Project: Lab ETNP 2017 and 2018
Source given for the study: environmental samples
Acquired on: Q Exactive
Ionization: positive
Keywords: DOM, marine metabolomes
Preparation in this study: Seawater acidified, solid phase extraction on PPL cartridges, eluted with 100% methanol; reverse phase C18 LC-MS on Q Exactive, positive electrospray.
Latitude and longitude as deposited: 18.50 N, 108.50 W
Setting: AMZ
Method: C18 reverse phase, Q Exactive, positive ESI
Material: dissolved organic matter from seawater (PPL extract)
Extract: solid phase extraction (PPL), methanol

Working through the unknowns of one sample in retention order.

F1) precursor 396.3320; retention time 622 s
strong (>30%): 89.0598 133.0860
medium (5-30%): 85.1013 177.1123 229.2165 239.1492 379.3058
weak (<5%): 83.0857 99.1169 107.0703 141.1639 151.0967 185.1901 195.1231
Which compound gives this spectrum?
[M+NH4]+ of C20H42O6; a weak lead is 2-[2-[2-[2-(2-decoxyethoxy)ethoxy]ethoxy]ethoxy]ethanol, CCCCCCCCCCOCCOCCOCCOCCOCCO or something close to it. Class: Organooxygen compounds.
Candidates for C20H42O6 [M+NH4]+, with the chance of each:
  2-[2-[2-[2-(2-decoxyethoxy)ethoxy]ethoxy]ethoxy]ethanol, CCCCCCCCCCOCCOCCOCCOCCOCCO (0.52)
  CCCCC(C)CCCCOCCOCCOCCOCCOCCO (0.06)
  CCCCCCC(C)CCOCCOCCOCCOCCOCCO (0.05)
  CC(C)CCCCCCCOCCOCCOCCOCCOCCO (0.04)
  CCCCCC(C)CCCOCCOCCOCCOCCOCCO (0.04)
  something else (0.29)
Peaks:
  379.3058 C20H43O6+ (NH3 lost)
  239.1492 C10H23O6+
  177.1123 C8H17O4+
  133.0860 C6H13O3+
  89.0598 C4H9O2+
  85.1013 C6H13+

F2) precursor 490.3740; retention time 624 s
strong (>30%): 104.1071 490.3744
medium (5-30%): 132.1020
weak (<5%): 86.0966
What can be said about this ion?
[M+H]+ of C26H51NO7; probably LDGCC 16:0, CCCCCCCCCCCCCCCC(=O)OCC(O)COC(OCC[N+](C)(C)C)C(=O)[O-] or a near isomer.
Candidates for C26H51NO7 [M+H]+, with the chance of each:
  LDGCC 16:0, CCCCCCCCCCCCCCCC(=O)OCC(O)COC(OCC[N+](C)(C)C)C(=O)[O-] (0.84)
  something else (0.16)
Peaks:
  490.3744 C26H52NO7+ (precursor)
  132.1020 C6H14NO2+
  104.1071 C5H14NO+

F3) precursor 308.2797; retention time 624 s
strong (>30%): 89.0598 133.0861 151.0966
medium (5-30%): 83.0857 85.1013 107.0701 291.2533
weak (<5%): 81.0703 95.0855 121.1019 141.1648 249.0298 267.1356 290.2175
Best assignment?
[M+NH4]+ of C16H34O4; a weak lead is 2-[2-(2-decoxyethoxy)ethoxy]ethanol, CCCCCCCCCCOCCOCCOCCO or something close to it.
Candidates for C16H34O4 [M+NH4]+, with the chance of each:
  2-[2-(2-decoxyethoxy)ethoxy]ethanol, CCCCCCCCCCOCCOCCOCCO (0.56)
  2-[2-[2-(8-methylnonoxy)ethoxy]ethoxy]ethanol, CC(C)CCCCCCCOCCOCCOCCO (0.11)
  something else (0.33)
Peaks:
  291.2533 C16H35O4+ (NH3 lost)
  151.0966 C6H15O4+
  107.0701 C4H11O3+
  85.1013 C6H13+
  83.0857 C6H11+

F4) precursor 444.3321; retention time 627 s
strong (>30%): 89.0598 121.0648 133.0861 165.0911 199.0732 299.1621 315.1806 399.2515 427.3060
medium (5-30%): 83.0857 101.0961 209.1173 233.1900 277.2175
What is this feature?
[M+NH4]+ of C24H42O6; a weak lead is CC(C)(C)CC(C)(C)c1ccc(OCCOCCOCCOCCOCCO)cc1 or something close to it. Class: Benzene and substituted derivatives.
Candidates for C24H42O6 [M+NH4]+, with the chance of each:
  CC(C)(C)CC(C)(C)c1ccc(OCCOCCOCCOCCOCCO)cc1 (0.35)
  something else (0.65)
Peaks:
  427.3060 C24H43O6+ (NH3 lost)
  315.1806 C16H27O6+
  233.1900 C16H25O+
  209.1173 C12H17O3+
  165.0911 C10H13O2+
  121.0648 C8H9O+
  101.0961 C6H13O+
  83.0857 C6H11+

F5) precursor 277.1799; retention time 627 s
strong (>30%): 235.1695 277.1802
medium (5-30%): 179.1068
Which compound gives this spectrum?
Likely formula C17H24O3 ([M+H]+, ion C17H25O3+).
Candidates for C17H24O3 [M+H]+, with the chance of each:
  (3,6-ditert-butyl-2-formylphenyl) acetate, CC(=O)Oc1c(C(C)(C)C)ccc(C(C)(C)C)c1C=O (0.09)
  (2,6-ditert-butyl-4-formylphenyl) acetate, CC(=O)Oc1c(C(C)(C)C)cc(C=O)cc1C(C)(C)C (0.04)
  CC(=O)OC=C1C=C(C(C)(C)C)C(=O)C(C(C)(C)C)=C1 (0.03)
  something else (0.84)
Peaks:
  277.1802 C17H25O3+ (precursor)
  235.1695 C15H23O2+ (C2H2O lost)
  179.1068 C11H15O2+ (C6H10O lost)

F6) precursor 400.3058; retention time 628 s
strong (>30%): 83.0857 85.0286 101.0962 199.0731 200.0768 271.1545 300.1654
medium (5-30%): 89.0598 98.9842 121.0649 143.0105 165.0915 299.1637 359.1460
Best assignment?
Likely formula C22H38O5 ([M+NH4]+, ion C22H42NO5+).

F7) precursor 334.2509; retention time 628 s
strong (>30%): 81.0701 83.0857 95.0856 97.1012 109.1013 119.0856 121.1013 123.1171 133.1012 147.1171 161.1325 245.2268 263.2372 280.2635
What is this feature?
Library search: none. No confident formula. By mass alone: 161.1325 C12H17+, 147.1171 C11H15+, 133.1012 C10H13+, 123.1171 C9H15+, 121.1013 C9H13+, 119.0856 C9H11+, 109.1013 C8H13+, 97.1012 C7H13+, 95.0856 C7H11+, 83.0857 C6H11+, 81.0701 C6H9+.

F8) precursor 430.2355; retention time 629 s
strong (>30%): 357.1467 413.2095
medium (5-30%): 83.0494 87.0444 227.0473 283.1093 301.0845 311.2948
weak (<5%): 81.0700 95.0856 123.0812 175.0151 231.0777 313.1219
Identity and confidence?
Ion formula probably C21H37NO6P+.
Peaks:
  413.2095 C21H34O6P+ (NH3 lost)
  357.1467 C17H26O6P+ (C4H11N lost)
  301.0845 C13H18O6P+
  283.1093 C14H20O4P+
  231.0777 C10H16O4P+
  227.0473 C10H12O4P+
  87.0444 C4H7O2+
  83.0494 C5H7O+

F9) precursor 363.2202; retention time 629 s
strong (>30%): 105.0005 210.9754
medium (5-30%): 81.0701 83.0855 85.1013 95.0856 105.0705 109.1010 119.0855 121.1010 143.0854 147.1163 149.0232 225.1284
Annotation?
Likely formula C18H34O5S ([M+H]+, ion C18H35O5S+). A better scan would help confirm this.
Candidates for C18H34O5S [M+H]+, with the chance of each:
  CCCCCCCCCCCCOC(=O)CCS(=O)CCC(=O)O (in silico) (0.11)
  something else (0.89)
Peaks:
  147.1163 C11H15+
  143.0854 C11H11+
  121.1010 C9H13+
  119.0855 C9H11+
  109.1010 C8H13+
  105.0705 C8H9+
  105.0005 C3H5O2S+
  95.0856 C7H11+
  85.1013 C6H13+
  83.0855 C6H11+
  81.0701 C6H9+

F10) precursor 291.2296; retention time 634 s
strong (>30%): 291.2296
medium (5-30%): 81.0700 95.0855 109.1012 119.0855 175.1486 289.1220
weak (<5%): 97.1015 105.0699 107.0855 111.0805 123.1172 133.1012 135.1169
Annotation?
Likely formula C17H32O2 ([M+Na]+, ion C17H32NaO2+). This ion alone may not settle the call.
Peaks:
  291.2296 C17H32NaO2+ (precursor)
  135.1169 C10H15+
  133.1012 C10H13+
  123.1172 C9H15+
  119.0855 C9H11+
  111.0805 C7H11O+
  109.1012 C8H13+
  107.0855 C8H11+
  105.0699 C8H9+
  97.1015 C7H13+
  95.0855 C7H11+
  81.0700 C6H9+

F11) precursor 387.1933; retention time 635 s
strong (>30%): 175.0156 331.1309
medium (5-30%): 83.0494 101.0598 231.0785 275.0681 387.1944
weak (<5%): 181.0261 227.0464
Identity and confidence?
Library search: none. Tentative formulas, best first: C19H32O6P+ (score 0.56, explains 95%); C24H28NaO3+ (score 0.09, explains 95%). Under C19H32O6P+: peaks explained: 331.1309 C15H24O6P+, 275.0681 C11H16O6P+, 231.0785 C10H16O4P+, 227.0464 C10H12O4P+, 175.0156 C6H8O4P+, 101.0598 C5H9O2+, 83.0494 C5H7O+. Precursor loses C4H8 to 331.1309.

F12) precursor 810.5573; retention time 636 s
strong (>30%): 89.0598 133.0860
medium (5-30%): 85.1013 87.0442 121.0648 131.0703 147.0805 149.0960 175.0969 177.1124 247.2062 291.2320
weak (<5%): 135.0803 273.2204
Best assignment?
[M+NH4]+ of C41H76O14; a weak lead is CCCCCCCCCc1ccc(OCCOCCOCCOCCOCCOCCOCCOCCOCCOCCOCCOCCOCCO)cc1 or something close to it.
Candidates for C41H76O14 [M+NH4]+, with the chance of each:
  CCCCCCCCCc1ccc(OCCOCCOCCOCCOCCOCCOCCOCCOCCOCCOCCOCCOCCO)cc1 (0.23)
  CCCCCCC(C)(C)c1ccc(OCCOCCOCCOCCOCCOCCOCCOCCOCCOCCOCCOCCOCCO)cc1 (0.05)
  CCC(C)CCC(CC)c1ccc(OCCOCCOCCOCCOCCOCCOCCOCCOCCOCCOCCOCCOCCO)cc1 (0.05)
  CCCCCC(C)(CC)c1ccc(OCCOCCOCCOCCOCCOCCOCCOCCOCCOCCOCCOCCOCCO)cc1 (0.03)
  something else (0.64)
Peaks:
  291.2320 C19H31O2+
  247.2062 C17H27O+
  177.1124 C8H17O4+
  175.0969 C8H15O4+
  149.0960 C10H13O+
  147.0805 C10H11O+
  135.0803 C9H11O+
  133.0860 C6H13O3+
  131.0703 C6H11O3+
  121.0648 C8H9O+
  89.0598 C4H9O2+
  87.0442 C4H7O2+
  85.1013 C6H13+

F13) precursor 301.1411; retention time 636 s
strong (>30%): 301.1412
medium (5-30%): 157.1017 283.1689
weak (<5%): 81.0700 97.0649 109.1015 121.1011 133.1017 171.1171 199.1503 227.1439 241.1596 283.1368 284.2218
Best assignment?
Ion formula probably C16H22NaO4+. A better scan would help confirm this.
Candidates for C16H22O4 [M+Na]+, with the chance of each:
  Mochiquinone, CC(C)=CCCC(C)C1=C(O)C(CO)=C(C)C(=O)C1=O (0.22)
  something else (0.78)
Peaks:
  301.1412 C16H22NaO4+ (precursor)
  227.1439 C16H19O+ (H3NaO3 lost)
  171.1171 C13H15+
  157.1017 C12H13+
  133.1017 C10H13+
  121.1011 C9H13+
  109.1015 C8H13+
  97.0649 C6H9O+
  81.0700 C6H9+

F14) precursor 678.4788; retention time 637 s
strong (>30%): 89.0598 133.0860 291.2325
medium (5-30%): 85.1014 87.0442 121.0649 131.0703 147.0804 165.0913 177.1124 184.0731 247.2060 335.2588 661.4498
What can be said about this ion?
[M+NH4]+ of C35H64O11; a weak lead is CCCCCCCCCc1ccc(OCCOCCOCCOCCOCCOCCOCCOCCOCCOCCO)cc1 or something close to it. Class: Phenol ethers.
Candidates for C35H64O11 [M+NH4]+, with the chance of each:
  CCCCCCCCCc1ccc(OCCOCCOCCOCCOCCOCCOCCOCCOCCOCCO)cc1 (0.18)
  CCCCCCC(C)(C)c1ccc(OCCOCCOCCOCCOCCOCCOCCOCCOCCOCCO)cc1 (0.14)
  CC(C)CC(C)CC(C)c1ccc(OCCOCCOCCOCCOCCOCCOCCOCCOCCOCCO)cc1 (0.06)
  something else (0.62)
Peaks:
  335.2588 C21H35O3+
  291.2325 C19H31O2+
  247.2060 C17H27O+
  177.1124 C8H17O4+
  165.0913 C10H13O2+
  147.0804 C10H11O+
  133.0860 C6H13O3+
  131.0703 C6H11O3+
  121.0649 C8H9O+
  89.0598 C4H9O2+
  87.0442 C4H7O2+
  85.1014 C6H13+

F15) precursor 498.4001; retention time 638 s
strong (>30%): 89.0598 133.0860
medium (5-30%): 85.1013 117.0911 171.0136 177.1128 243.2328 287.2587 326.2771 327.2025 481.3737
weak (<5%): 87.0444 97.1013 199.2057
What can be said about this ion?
[M+NH4]+ of C25H52O8; a weak lead is CCCCCCCCCCCOCCOCCOCCOCCOCCOCCOCCO or something close to it.
Candidates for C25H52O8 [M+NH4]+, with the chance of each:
  CCCCCCCCCCCOCCOCCOCCOCCOCCOCCOCCO (0.55)
  something else (0.45)
Peaks:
  481.3737 C25H53O8+ (NH3 lost)
  327.2025 C14H31O8+
  243.2328 C15H31O2+
  199.2057 C13H27O+
  177.1128 C8H17O4+
  171.0136 C3H7O8+
  133.0860 C6H13O3+
  117.0911 C6H13O2+
  97.1013 C7H13+
  89.0598 C4H9O2+
  85.1013 C6H13+

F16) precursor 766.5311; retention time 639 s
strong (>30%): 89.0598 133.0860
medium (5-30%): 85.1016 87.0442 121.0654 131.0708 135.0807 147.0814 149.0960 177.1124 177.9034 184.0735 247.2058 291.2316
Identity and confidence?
[M+NH4]+ of C39H72O13; a weak lead is CCCCCCCCCc1ccc(OCCOCCOCCOCCOCCOCCOCCOCCOCCOCCOCCOCCO)cc1 or something close to it.
Candidates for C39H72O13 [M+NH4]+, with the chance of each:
  CCCCCCCCCc1ccc(OCCOCCOCCOCCOCCOCCOCCOCCOCCOCCOCCOCCO)cc1 (0.33)
  CCCCCCC(C)(C)c1ccc(OCCOCCOCCOCCOCCOCCOCCOCCOCCOCCOCCOCCO)cc1 (0.04)
  something else (0.63)
Peaks:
  291.2316 C19H31O2+
  247.2058 C17H27O+
  184.0735 C9H12O4+•
  177.1124 C8H17O4+
  149.0960 C10H13O+
  147.0814 C10H11O+
  135.0807 C9H11O+
  133.0860 C6H13O3+
  131.0708 C6H11O3+
  121.0654 C8H9O+
  89.0598 C4H9O2+
  87.0442 C4H7O2+
  85.1016 C6H13+

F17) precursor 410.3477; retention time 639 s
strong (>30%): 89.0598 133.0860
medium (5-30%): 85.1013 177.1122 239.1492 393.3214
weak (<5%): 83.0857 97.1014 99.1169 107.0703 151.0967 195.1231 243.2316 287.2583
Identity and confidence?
[M+NH4]+ of C21H44O6; a weak lead is 2-[2-[2-[2-(2-undecoxyethoxy)ethoxy]ethoxy]ethoxy]ethanol, CCCCCCCCCCCOCCOCCOCCOCCOCCO or something close to it. Class: Organooxygen compounds.
Candidates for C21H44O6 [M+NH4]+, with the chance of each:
  2-[2-[2-[2-(2-undecoxyethoxy)ethoxy]ethoxy]ethoxy]ethanol, CCCCCCCCCCCOCCOCCOCCOCCOCCO (0.66)
  CC(C)CCCCCCCCOCCOCCOCCOCCOCCO (0.05)
  something else (0.29)
Peaks:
  393.3214 C21H45O6+ (NH3 lost)
  239.1492 C10H23O6+
  195.1231 C8H19O5+
  85.1013 C6H13+

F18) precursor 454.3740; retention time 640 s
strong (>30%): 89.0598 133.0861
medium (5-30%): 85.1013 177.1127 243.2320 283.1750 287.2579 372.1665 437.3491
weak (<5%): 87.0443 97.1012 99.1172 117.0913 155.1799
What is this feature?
[M+NH4]+ of C23H48O7; a weak lead is CCCCCCCCCCCOCCOCCOCCOCCOCCOCCO or something close to it.
Candidates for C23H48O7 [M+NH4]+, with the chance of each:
  CCCCCCCCCCCOCCOCCOCCOCCOCCOCCO (0.66)
  something else (0.34)
Peaks:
  283.1750 C12H27O7+
  243.2320 C15H31O2+
  177.1127 C8H17O4+
  155.1799 C11H23+
  133.0861 C6H13O3+
  89.0598 C4H9O2+
  85.1013 C6H13+

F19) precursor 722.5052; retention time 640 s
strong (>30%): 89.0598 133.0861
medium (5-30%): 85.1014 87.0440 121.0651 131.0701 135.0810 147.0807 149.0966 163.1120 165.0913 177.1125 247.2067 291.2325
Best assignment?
[M+NH4]+ of C37H68O12; a weak lead is CCCCCCCCCc1ccc(OCCOCCOCCOCCOCCOCCOCCOCCOCCOCCOCCO)cc1 or something close to it. Class: Phenol ethers.
Candidates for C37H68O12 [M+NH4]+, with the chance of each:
  CCCCCCCCCc1ccc(OCCOCCOCCOCCOCCOCCOCCOCCOCCOCCOCCO)cc1 (0.37)
  CCCCCCC(C)(C)c1ccc(OCCOCCOCCOCCOCCOCCOCCOCCOCCOCCOCCO)cc1 (0.11)
  CCC(C)CCC(CC)c1ccc(OCCOCCOCCOCCOCCOCCOCCOCCOCCOCCOCCO)cc1 (0.06)
  something else (0.46)
Peaks:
  291.2325 C19H31O2+
  247.2067 C17H27O+
  177.1125 C8H17O4+
  165.0913 C10H13O2+
  163.1120 C11H15O+
  149.0966 C10H13O+
  147.0807 C10H11O+
  135.0810 C9H11O+
  133.0861 C6H13O3+
  131.0701 C6H11O3+
  121.0651 C8H9O+
  89.0598 C4H9O2+
  87.0440 C4H7O2+
  85.1014 C6H13+

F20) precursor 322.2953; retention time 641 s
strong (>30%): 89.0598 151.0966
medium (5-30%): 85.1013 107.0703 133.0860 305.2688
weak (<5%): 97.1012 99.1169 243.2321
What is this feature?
[M+NH4]+ of C17H36O4; a weak lead is 2-[2-(2-undecoxyethoxy)ethoxy]ethanol, CCCCCCCCCCCOCCOCCOCCO or something close to it.
Candidates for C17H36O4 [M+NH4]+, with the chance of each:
  2-[2-(2-undecoxyethoxy)ethoxy]ethanol, CCCCCCCCCCCOCCOCCOCCO (0.69)
  2-[2-[2-(9-methyldecoxy)ethoxy]ethoxy]ethanol, CC(C)CCCCCCCCOCCOCCOCCO (0.07)
  something else (0.24)
Peaks:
  305.2688 C17H37O4+ (NH3 lost)
  151.0966 C6H15O4+
  107.0703 C4H11O3+
  85.1013 C6H13+

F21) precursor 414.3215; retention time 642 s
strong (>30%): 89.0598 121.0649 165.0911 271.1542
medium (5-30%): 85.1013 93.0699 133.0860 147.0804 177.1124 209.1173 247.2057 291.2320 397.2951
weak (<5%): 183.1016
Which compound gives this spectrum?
Likely formula C23H40O5 ([M+NH4]+, ion C23H44NO5+).
Candidates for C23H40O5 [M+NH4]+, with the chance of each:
  CCCCCCC(C)(C)c1ccc(OCCOCCOCCOCCO)cc1 (0.30)
  something else (0.70)
Peaks:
  397.2951 C23H41O5+ (NH3 lost)
  271.1542 C14H23O5+
  209.1173 C12H17O3+
  183.1016 C10H15O3+
  165.0911 C10H13O2+
  147.0804 C10H11O+
  121.0649 C8H9O+
  93.0699 C7H9+
  85.1013 C6H13+

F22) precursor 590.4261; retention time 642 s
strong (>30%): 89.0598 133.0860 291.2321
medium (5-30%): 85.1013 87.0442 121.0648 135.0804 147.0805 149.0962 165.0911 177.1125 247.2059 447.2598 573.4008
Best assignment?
[M+NH4]+ of C31H56O9; a weak lead is CCCCCCCCCc1ccc(OCCOCCOCCOCCOCCOCCOCCOCCO)cc1 or something close to it.
Candidates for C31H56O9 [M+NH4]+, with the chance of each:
  CCCCCCCCCc1ccc(OCCOCCOCCOCCOCCOCCOCCOCCO)cc1 (0.30)
  CCCCCCC(C)(C)c1ccc(OCCOCCOCCOCCOCCOCCOCCOCCO)cc1 (0.20)
  something else (0.50)
Peaks:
  573.4008 C31H57O9+ (NH3 lost)
  447.2598 C22H39O9+
  291.2321 C19H31O2+
  247.2059 C17H27O+
  165.0911 C10H13O2+
  149.0962 C10H13O+
  147.0805 C10H11O+
  135.0804 C9H11O+
  121.0648 C8H9O+
  87.0442 C4H7O2+
  85.1013 C6H13+

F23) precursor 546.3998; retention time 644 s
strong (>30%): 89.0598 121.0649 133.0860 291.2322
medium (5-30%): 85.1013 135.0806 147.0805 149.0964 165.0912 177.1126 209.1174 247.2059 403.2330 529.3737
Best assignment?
[M+NH4]+ of C29H52O8; a weak lead is CCCCCCCCCc1ccc(OCCOCCOCCOCCOCCOCCOCCO)cc1 or something close to it.
Candidates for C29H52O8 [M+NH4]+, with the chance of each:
  CCCCCCCCCc1ccc(OCCOCCOCCOCCOCCOCCOCCO)cc1 (0.22)
  CCCCCCC(C)(C)c1ccc(OCCOCCOCCOCCOCCOCCOCCO)cc1 (0.18)
  something else (0.60)
Peaks:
  529.3737 C29H53O8+ (NH3 lost)
  403.2330 C20H35O8+
  291.2322 C19H31O2+
  247.2059 C17H27O+
  209.1174 C12H17O3+
  165.0912 C10H13O2+
  149.0964 C10H13O+
  147.0805 C10H11O+
  135.0806 C9H11O+
  121.0649 C8H9O+
  85.1013 C6H13+

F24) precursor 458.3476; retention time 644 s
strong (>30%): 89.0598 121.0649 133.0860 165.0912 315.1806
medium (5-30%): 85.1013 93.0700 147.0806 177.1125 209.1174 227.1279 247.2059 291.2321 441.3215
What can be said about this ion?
[M+NH4]+ of C25H44O6; a weak lead is CCCCCCCCCc1ccc(OCCOCCOCCOCCOCCO)cc1 or something close to it. Class: Benzene and substituted derivatives.
Candidates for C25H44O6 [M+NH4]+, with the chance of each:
  CCCCCCC(C)(C)c1ccc(OCCOCCOCCOCCOCCO)cc1 (0.28)
  CCCCCCCCCc1ccc(OCCOCCOCCOCCOCCO)cc1 (0.14)
  something else (0.58)
Peaks:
  441.3215 C25H45O6+ (NH3 lost)
  315.1806 C16H27O6+
  247.2059 C17H27O+
  227.1279 C12H19O4+
  209.1174 C12H17O3+
  165.0912 C10H13O2+
  147.0806 C10H11O+
  121.0649 C8H9O+
  93.0700 C7H9+
  85.1013 C6H13+

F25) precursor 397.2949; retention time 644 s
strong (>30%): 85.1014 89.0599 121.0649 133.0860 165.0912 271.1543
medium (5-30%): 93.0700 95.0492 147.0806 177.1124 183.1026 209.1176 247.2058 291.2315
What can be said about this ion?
[M+H]+ of C23H40O5; a weak lead is nonoxynol 4, CCCCCCCCCc1ccc(OCCOCCOCCOCCO)cc1 or something close to it.
Candidates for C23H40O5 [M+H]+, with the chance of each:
  CCCCCCC(C)(C)c1ccc(OCCOCCOCCOCCO)cc1 (0.25)
  nonoxynol 4, CCCCCCCCCc1ccc(OCCOCCOCCOCCO)cc1 (0.19)
  something else (0.56)
Peaks:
  291.2315 C19H31O2+
  271.1543 C14H23O5+
  247.2058 C17H27O+
  209.1176 C12H17O3+
  183.1026 C10H15O3+
  165.0912 C10H13O2+
  147.0806 C10H11O+
  121.0649 C8H9O+
  95.0492 C6H7O+
  93.0700 C7H9+
  85.1014 C6H13+

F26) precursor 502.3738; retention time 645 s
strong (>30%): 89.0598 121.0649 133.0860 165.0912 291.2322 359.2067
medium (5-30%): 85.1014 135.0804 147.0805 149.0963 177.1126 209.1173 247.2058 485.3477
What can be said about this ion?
[M+NH4]+ of C27H48O7; a weak lead is CCCCCCCCCc1ccc(OCCOCCOCCOCCOCCOCCO)cc1 or something close to it.
Candidates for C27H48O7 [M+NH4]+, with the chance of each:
  CCCCCCC(C)(C)c1ccc(OCCOCCOCCOCCOCCOCCO)cc1 (0.21)
  CCCCCCCCCc1ccc(OCCOCCOCCOCCOCCOCCO)cc1 (0.14)
  something else (0.65)
Peaks:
  485.3477 C27H49O7+ (NH3 lost)
  359.2067 C18H31O7+
  247.2058 C17H27O+
  209.1173 C12H17O3+
  165.0912 C10H13O2+
  149.0963 C10H13O+
  147.0805 C10H11O+
  135.0804 C9H11O+
  121.0649 C8H9O+
  85.1014 C6H13+

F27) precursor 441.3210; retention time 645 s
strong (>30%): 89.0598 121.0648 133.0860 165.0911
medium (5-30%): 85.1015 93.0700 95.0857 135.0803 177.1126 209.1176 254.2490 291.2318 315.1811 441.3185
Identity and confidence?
[M+H]+ of C25H44O6; a weak lead is CCCCCCCCCc1ccc(OCCOCCOCCOCCOCCO)cc1 or something close to it.
Candidates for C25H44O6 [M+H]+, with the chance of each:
  CCCCCCCCCc1ccc(OCCOCCOCCOCCOCCO)cc1 (0.28)
  CCCCCCC(C)(C)c1ccc(OCCOCCOCCOCCOCCO)cc1 (0.14)
  something else (0.58)
Peaks:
  441.3185 C25H45O6+ (precursor)
  315.1811 C16H27O6+
  291.2318 C19H31O2+
  209.1176 C12H17O3+
  165.0911 C10H13O2+
  135.0803 C9H11O+
  121.0648 C8H9O+
  95.0857 C7H11+
  93.0700 C7H9+
  85.1015 C6H13+

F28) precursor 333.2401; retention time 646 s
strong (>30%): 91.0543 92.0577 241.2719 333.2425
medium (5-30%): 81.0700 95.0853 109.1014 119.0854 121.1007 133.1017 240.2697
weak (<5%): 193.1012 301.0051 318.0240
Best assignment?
A weak lead: FA 19:2;O, C19H34O3, [M+Na]+.

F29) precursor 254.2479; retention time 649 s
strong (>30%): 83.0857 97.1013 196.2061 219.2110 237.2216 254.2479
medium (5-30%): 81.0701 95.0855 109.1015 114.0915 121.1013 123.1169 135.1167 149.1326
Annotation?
Likely formula C16H31NO ([M+H]+, ion C16H32NO+).
Peaks:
  254.2479 C16H32NO+ (precursor)
  237.2216 C16H29O+ (NH3 lost)
  219.2110 C16H27+ (H2O + NH3 lost)
  196.2061 C13H26N+ (C3H6O lost)
  135.1167 C10H15+
  123.1169 C9H15+
  121.1013 C9H13+
  114.0915 C6H12NO+
  109.1015 C8H13+
  97.1013 C7H13+
  95.0855 C7H11+
  83.0857 C6H11+
  81.0701 C6H9+
